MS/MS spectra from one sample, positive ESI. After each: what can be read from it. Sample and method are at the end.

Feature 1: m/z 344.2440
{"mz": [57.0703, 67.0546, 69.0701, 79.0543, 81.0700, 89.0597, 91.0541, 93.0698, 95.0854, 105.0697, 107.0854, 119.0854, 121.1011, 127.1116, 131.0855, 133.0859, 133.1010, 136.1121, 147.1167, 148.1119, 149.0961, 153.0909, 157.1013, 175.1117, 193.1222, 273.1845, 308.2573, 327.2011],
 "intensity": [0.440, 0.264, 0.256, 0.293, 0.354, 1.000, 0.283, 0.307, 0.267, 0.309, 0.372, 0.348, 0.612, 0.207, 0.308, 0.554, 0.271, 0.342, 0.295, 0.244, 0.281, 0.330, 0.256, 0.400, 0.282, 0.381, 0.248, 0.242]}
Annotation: By mass alone: 136.1121 C9H14N+, 133.1010 C10H13+, 133.0859 C6H13O3+, 131.0855 C10H11+, 127.1116 C8H15O+, 121.1011 C9H13+, 119.0854 C9H11+, 107.0854 C8H11+, 105.0697 C8H9+, 95.0854 C7H11+, 93.0698 C7H9+, 91.0541 C7H7+, 89.0597 C4H9O2+, 81.0700 C6H9+, 79.0543 C6H7+, 69.0701 C5H9+, 67.0546 C5H7+, 57.0703 C4H9+. Commonly read as 133.0859 (polyethylene glycol unit), 91.0541 (benzyl or tropylium), 89.0597 (polyethylene glycol unit), though other structures fit. Tentative formulas, best first: C18H34NO5+ (96% of fragment height). RT = 171 s

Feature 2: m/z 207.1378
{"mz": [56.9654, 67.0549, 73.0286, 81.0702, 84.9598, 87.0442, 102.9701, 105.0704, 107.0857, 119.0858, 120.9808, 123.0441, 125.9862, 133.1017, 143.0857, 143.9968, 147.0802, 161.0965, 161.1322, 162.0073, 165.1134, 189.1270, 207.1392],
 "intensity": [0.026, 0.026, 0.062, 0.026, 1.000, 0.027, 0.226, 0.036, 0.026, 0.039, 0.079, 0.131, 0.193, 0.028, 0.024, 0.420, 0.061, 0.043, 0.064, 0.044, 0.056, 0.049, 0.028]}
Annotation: Tentative composition C13H19O2+. This scan alone may not settle the call. Some main peaks are unassigned, so the spectrum may be mixed. RT = 171 s

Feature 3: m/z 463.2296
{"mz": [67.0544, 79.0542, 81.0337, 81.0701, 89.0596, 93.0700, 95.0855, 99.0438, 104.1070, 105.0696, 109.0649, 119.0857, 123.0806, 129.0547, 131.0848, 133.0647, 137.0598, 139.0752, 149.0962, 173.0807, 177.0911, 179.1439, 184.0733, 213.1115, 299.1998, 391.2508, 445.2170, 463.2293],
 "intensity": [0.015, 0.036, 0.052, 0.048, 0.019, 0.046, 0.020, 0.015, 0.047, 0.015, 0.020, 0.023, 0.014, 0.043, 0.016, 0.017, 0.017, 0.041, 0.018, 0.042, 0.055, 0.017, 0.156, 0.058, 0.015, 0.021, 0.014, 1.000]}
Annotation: By mass alone: 149.0962 C10H13O+, 131.0848 C10H11+, 129.0547 C6H9O3+, 123.0806 C8H11O+, 119.0857 C9H11+, 109.0649 C7H9O+, 105.0696 C8H9+, 104.1070 C5H14NO+, 95.0855 C7H11+, 93.0700 C7H9+, 89.0596 C4H9O2+, 81.0701 C6H9+, 81.0337 C5H5O+, 79.0542 C6H7+, 67.0544 C5H7+. Commonly read as 104.1070 (choline), though other structures fit. RT = 172 s

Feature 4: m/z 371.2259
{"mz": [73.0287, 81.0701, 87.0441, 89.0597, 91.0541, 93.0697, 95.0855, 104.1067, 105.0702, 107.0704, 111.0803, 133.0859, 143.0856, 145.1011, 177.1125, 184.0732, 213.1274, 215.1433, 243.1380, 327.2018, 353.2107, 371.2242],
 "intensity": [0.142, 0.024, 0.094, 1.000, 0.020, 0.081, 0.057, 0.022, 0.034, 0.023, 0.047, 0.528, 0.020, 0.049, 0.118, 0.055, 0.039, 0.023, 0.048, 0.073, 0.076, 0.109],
 "annotation": ["C3H5O2+", "", "C4H7O2+", "C4H9O2+ (*CCOCCO)", "", "C7H9+", "C7H11+", "", "", "", "C7H11O+", "C6H13O3+ (*CCOCCOCCO)", "", "C11H13+", "C8H17O4+ (*CCOCCOCCOCCO)", "", "", "", "", "C14H31O8+ (loss of C2H4O)", "", "C16H35O9+ (precursor)"]}
Annotation: [M+H]+ of C16H34O9, probably Octaethylene glycol, OCCOCCOCCOCCOCCOCCOCCOCCO. (p = 0.87). RT = 172 s.
Structure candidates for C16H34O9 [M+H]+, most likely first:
  Octaethylene glycol, OCCOCCOCCOCCOCCOCCOCCOCCO 87%
  none of these 13%

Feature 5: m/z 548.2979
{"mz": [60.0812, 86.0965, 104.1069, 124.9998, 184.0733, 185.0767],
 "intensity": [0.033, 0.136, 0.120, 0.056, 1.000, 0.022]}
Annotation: Tentative formulas, best first: C26H47NO9P+ (94% of fragment height). The first would be C26H46NO9P as [M+H]+. Under C26H47NO9P+: peaks explained: 184.0733 C5H15NO4P+, 124.9998 C2H6O4P+, 104.1069 C5H14NO+, 86.0965 C5H12N+. RT = 172 s

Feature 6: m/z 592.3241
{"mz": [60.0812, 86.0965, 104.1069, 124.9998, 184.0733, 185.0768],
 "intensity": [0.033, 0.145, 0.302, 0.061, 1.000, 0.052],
 "annotation": ["", "C5H12N+", "C5H14NO+", "C2H6O4P+", "C5H15NO4P+", ""]}
Annotation: Tentatively 2-(prostaglandin H2)-glycero-3-phosphocholine, CCCCCC(O)C=CC1C2CC(OO2)C1CC=CCCCC(=O)OC(CO)COP(=O)([O-])OCC[N+](C)(C)C or a related isomer (C28H50NO10P, [M+H]+). (p = 0.51). RT = 173 s.
Structure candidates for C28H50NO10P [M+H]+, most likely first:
  2-(prostaglandin H2)-glycero-3-phosphocholine, CCCCCC(O)C=CC1C2CC(OO2)C1CC=CCCCC(=O)OC(CO)COP(=O)([O-])OCC[N+](C)(C)C 16%
  2-(prostaglandin E2)-glycero-3-phosphocholine, CCCCCC(O)C=CC1C(O)CC(=O)C1CC=CCCCC(=O)OC(CO)COP(=O)([O-])OCC[N+](C)(C)C 12%
  none of these 72%

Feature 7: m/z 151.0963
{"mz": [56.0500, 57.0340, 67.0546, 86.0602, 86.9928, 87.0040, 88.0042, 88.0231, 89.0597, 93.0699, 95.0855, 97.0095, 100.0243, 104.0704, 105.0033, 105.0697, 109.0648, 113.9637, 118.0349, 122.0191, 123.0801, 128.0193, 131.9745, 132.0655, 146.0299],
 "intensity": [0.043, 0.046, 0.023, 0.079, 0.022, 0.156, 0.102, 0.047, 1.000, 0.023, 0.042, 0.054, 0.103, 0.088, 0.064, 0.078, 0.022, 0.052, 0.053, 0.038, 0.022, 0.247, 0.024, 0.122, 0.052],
 "annotation": ["", "C3H5O+ (loss of C3H10O3)", "", "", "", "", "", "", "C4H9O2+ (loss of C2H6O2)", "", "", "", "", "", "", "", "", "", "", "", "", "", "", "", ""]}
Annotation: [M+H]+ of C6H14O4; best candidate, uncertain: Triethylene glycol, OCCOCCOCCO. (p = 0.53). RT = 175 s.
Structure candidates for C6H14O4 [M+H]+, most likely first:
  Triethylene glycol, OCCOCCOCCO 53%
  none of these 47%

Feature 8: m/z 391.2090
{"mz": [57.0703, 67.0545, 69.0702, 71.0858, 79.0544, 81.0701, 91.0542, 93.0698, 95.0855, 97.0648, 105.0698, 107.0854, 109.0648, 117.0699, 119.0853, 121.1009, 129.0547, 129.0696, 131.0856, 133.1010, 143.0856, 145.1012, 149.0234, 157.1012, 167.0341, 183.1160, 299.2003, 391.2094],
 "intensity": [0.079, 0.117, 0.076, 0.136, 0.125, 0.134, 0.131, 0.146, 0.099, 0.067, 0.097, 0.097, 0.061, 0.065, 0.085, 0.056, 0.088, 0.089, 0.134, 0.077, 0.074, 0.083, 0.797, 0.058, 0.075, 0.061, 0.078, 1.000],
 "annotation": ["C4H9+", "C5H7+", "C5H9+", "C5H11+", "C6H7+", "C6H9+", "C7H7+", "C7H9+", "C7H11+", "C6H9O+", "C8H9+", "C8H11+", "C7H9O+", "C9H9+", "C9H11+", "C9H13+", "C6H9O3+", "C10H9+", "C10H11+", "C10H13+", "C11H11+", "C11H13+", "C8H5O3+", "C12H13+", "C8H7O4+", "C14H15+", "C20H27O2+ (loss of H5NaO4)", "C20H32NaO6+ (precursor)"]}
Annotation: Tentative composition C20H32NaO6+. (p = 0.88). RT = 175 s

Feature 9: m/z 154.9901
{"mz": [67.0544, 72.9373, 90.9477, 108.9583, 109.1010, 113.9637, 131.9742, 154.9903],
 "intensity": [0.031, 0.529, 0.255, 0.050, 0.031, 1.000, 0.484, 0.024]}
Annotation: Reads as inorganic or metal-containing ion. (p = 0.80). RT = 175 s

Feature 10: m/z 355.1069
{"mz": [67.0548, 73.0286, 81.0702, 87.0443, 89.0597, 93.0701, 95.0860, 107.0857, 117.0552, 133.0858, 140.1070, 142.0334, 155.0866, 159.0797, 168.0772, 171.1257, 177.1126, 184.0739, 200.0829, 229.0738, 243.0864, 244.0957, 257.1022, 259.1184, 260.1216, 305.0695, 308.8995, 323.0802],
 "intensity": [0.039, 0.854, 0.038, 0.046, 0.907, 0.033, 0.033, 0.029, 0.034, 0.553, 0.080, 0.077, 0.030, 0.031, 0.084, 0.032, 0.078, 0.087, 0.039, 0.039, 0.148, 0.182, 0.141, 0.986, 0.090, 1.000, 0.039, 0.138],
 "annotation": ["", "C3H5O2+", "", "C4H7O2+", "C4H9O2+", "", "", "", "", "C6H13O3+", "C8H14NO+", "", "", "", "C7H10N3O2+", "", "", "", "", "", "", "C12H12N4O2+•", "C13H13N4O2+ (loss of CH6O3S)", "C13H15N4O2+ (loss of CH4O3S)", "", "C13H13N4O3S+ (loss of CH6O2)", "", "C13H15N4O4S+ (loss of CH4O)"]}
Annotation: Tentative composition C14H19N4O5S+. (p = 0.69). RT = 176 s

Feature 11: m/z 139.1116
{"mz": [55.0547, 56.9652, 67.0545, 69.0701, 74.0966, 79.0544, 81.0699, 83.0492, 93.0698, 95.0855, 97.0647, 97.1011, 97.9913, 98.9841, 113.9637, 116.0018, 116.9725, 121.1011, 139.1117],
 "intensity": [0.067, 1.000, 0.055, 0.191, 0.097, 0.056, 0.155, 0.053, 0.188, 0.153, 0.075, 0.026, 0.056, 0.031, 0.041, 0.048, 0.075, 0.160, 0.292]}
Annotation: Ion formula C9H15O+; adduct and structure open. RT = 181 s

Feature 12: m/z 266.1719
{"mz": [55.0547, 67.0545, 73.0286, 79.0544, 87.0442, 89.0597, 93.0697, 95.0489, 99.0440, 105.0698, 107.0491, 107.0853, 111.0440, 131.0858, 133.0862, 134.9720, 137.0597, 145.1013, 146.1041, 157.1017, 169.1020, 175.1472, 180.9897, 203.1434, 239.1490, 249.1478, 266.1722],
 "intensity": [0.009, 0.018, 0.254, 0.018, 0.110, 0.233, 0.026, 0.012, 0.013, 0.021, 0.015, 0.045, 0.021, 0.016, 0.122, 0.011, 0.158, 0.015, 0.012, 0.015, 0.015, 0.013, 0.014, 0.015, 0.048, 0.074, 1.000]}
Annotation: By mass alone: 133.0862 C6H13O3+, 99.0440 C5H7O2+, 89.0597 C4H9O2+, 87.0442 C4H7O2+, 73.0286 C3H5O2+, 67.0545 C5H7+. Commonly read as 133.0862 (polyethylene glycol unit), 89.0597 (polyethylene glycol unit), though other structures fit. Tentative formulas, best first: C13H25NNaO3+ (85% of fragment height). RT = 182 s

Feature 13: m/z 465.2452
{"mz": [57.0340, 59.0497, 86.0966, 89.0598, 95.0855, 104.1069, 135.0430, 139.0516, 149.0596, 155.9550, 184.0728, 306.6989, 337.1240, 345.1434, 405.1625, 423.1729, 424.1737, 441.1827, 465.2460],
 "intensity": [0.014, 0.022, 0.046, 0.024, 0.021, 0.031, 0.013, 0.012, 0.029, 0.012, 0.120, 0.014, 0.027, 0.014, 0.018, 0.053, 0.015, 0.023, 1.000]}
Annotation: By mass alone: 104.1069 C5H14NO+, 95.0855 C7H11+, 89.0598 C4H9O2+, 86.0966 C5H12N+, 59.0497 C3H7O+, 57.0340 C3H5O+. Commonly read as 104.1069 (choline), 89.0598 (polyethylene glycol unit), though other structures fit. RT = 183 s

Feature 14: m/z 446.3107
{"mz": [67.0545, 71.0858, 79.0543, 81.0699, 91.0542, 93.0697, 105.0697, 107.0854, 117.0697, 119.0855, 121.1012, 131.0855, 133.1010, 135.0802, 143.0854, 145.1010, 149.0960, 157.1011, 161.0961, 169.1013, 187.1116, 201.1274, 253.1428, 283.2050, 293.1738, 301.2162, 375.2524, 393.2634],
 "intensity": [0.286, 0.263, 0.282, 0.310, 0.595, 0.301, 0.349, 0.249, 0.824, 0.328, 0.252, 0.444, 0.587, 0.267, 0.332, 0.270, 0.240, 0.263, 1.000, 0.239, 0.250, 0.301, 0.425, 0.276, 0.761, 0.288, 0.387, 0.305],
 "annotation": ["C5H7+", "C5H11+", "C6H7+", "C6H9+", "C7H7+", "C7H9+", "C8H9+", "C8H11+", "C9H9+", "C9H11+", "C9H13+", "C10H11+", "C10H13+", "C9H11O+", "C11H11+", "C11H13+", "C10H13O+", "C12H13+", "C11H13O+", "C13H13+", "C13H15O+", "C14H17O+", "", "C20H27O+", "", "C20H29O2+", "C23H35O4+ (loss of H9NO3)", "C23H37O5+ (loss of 2 H2O + NH3)"]}
Annotation: Tentatively Prostaglandin F2-alpha-1-glyceryl ester, CCCCCC(O)C=CC1C(O)CC(O)C1CC=CCCCC(=O)OCC(O)CO or a related isomer (C23H40O7, [M+NH4]+). (p = 0.50). RT = 183 s

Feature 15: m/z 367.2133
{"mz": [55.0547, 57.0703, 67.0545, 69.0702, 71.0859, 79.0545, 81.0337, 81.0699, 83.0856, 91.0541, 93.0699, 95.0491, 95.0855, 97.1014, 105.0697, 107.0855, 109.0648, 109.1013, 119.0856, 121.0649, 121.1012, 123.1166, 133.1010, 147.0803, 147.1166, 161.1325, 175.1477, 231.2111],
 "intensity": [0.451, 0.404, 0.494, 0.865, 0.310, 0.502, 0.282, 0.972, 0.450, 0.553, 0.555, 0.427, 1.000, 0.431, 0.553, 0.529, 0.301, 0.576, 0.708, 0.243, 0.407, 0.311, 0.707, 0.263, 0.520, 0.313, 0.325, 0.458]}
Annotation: By mass alone: 161.1325 C12H17+, 147.1166 C11H15+, 133.1010 C10H13+, 123.1166 C9H15+, 121.1012 C9H13+, 121.0649 C8H9O+, 119.0856 C9H11+, 109.1013 C8H13+, 109.0648 C7H9O+, 107.0855 C8H11+, 105.0697 C8H9+, 97.1014 C7H13+, 95.0855 C7H11+, 95.0491 C6H7O+, 93.0699 C7H9+, 91.0541 C7H7+, 83.0856 C6H11+, 81.0699 C6H9+, 81.0337 C5H5O+, 79.0545 C6H7+, 71.0859 C5H11+, 69.0702 C5H9+, 67.0545 C5H7+, 57.0703 C4H9+, 55.0547 C4H7+. Commonly read as 91.0541 (benzyl or tropylium), though other structures fit. Tentative formulas, best first: C21H27N4O2+ (100% of fragment height). RT = 184 s

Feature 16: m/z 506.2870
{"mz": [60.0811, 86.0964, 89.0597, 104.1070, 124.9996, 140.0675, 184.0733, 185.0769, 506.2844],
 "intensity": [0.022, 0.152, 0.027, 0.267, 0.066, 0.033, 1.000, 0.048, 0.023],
 "annotation": ["", "C5H12N+", "", "C5H14NO+", "C2H6O4P+", "", "C5H15NO4P+", "", "C24H45NO8P+ (precursor)"]}
Annotation: Tentatively the lipid PC 16:1;O (C24H46NO9P, [M+H-H2O]+). (p = 0.80). RT = 186 s

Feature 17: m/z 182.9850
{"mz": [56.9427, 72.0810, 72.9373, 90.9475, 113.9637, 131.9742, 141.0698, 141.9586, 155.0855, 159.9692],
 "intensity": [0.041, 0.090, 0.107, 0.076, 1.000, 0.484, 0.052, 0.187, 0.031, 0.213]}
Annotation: Reads as inorganic or metal-containing ion. (p = 0.80). RT = 187 s

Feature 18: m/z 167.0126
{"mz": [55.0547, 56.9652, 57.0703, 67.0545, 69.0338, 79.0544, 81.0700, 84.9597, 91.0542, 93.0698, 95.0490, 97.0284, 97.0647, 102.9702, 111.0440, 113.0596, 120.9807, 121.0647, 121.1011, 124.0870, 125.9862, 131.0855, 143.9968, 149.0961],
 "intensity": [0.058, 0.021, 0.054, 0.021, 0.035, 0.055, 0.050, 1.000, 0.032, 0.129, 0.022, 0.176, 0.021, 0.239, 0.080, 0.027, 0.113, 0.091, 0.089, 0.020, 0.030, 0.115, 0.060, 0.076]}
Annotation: Reads as inorganic or metal-containing ion. This scan alone may not settle the call. (p = 0.78). RT = 187 s

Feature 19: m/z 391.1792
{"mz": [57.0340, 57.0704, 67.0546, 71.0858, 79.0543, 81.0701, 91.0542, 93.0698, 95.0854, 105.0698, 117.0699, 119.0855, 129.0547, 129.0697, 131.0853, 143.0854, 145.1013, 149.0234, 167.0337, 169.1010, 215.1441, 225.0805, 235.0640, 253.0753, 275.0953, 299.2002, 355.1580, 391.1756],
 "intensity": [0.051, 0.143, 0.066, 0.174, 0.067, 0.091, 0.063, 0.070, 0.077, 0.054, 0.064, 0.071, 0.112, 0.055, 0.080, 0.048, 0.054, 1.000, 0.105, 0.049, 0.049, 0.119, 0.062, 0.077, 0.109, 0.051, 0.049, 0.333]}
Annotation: By mass alone: 145.1013 C11H13+, 131.0853 C10H11+, 129.0697 C10H9+, 129.0547 C6H9O3+, 119.0855 C9H11+, 117.0699 C9H9+, 105.0698 C8H9+, 95.0854 C7H11+, 93.0698 C7H9+, 91.0542 C7H7+, 81.0701 C6H9+, 79.0543 C6H7+, 71.0858 C5H11+, 67.0546 C5H7+, 57.0704 C4H9+, 57.0340 C3H5O+. Tentative formulas, best first: C19H27N4O3S+ (95% of fragment height); C18H33O5P2+ (100% of fragment height). RT = 188 s

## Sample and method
Source given for the study: environmental samples
Mass spectrometer: Q Exactive
Preparation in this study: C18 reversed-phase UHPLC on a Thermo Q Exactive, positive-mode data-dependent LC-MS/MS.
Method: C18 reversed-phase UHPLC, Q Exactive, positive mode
Title: EMP 500 Metabolomics
